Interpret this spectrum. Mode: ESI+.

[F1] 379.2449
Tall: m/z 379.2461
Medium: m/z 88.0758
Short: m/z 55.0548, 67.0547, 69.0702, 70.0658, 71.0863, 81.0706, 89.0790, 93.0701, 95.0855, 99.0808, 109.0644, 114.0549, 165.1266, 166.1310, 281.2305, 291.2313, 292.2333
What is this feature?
The ion is C20H36NaO5+. Another ion of the same compound would help confirm this.
